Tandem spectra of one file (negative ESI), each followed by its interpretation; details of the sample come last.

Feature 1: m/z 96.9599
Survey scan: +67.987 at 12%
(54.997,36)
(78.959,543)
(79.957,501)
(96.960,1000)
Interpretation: Reads as inorganic or metal-containing ion. Elutes at 815 s. Collision energy 35.

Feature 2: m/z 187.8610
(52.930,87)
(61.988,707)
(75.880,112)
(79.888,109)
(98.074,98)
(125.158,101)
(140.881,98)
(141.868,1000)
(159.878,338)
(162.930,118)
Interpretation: Reads as inorganic or metal-containing ion. Elutes at 815 s. Collision energy 35.

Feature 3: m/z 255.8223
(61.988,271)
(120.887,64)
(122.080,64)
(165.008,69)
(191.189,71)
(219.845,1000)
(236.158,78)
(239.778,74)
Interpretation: Reads as inorganic or metal-containing ion. A better scan would help confirm this. Elutes at 815 s. Collision energy 35.

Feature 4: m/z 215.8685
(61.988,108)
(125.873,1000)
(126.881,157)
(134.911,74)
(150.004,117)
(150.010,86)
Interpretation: Reads as inorganic or metal-containing ion. Elutes at 815 s. Collision energy 35.

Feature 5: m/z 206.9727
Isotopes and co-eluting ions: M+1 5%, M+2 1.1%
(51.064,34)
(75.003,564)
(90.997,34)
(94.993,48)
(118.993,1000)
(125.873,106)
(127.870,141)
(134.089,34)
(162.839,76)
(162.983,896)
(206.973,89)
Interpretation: Reads as inorganic or metal-containing ion. A better scan would help confirm this. Elutes at 816 s. Collision energy 35.

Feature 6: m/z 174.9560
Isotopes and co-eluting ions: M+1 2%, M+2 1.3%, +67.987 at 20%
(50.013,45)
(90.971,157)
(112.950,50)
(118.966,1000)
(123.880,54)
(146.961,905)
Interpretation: Probably not a sample metabolite as such: calcium adduct ion, CaC3H3O6-. Elutes at 816 s. Collision energy 35.

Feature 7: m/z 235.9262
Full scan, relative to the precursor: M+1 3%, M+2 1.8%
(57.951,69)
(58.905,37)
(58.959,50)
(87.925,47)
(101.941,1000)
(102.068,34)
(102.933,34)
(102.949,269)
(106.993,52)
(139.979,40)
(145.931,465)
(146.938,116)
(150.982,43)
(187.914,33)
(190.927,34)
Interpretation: Reads as inorganic or metal-containing ion. Elutes at 816 s. Collision energy 35.

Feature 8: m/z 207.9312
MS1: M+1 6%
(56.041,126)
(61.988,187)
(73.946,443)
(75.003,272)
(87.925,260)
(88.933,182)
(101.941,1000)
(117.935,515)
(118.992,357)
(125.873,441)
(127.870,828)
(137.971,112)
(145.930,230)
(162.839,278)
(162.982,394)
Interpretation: Reads as inorganic or metal-containing ion. Elutes at 816 s. Collision energy 35.

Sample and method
Species: Vibrio cholerae
Instrument: Thermo Fusion Orbitrap
Study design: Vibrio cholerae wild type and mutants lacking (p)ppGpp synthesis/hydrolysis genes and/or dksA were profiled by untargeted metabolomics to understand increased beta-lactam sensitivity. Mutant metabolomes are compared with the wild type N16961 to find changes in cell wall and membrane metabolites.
Method: rp neg
Material: bacterial cells
Strain: N16961 background
Sample: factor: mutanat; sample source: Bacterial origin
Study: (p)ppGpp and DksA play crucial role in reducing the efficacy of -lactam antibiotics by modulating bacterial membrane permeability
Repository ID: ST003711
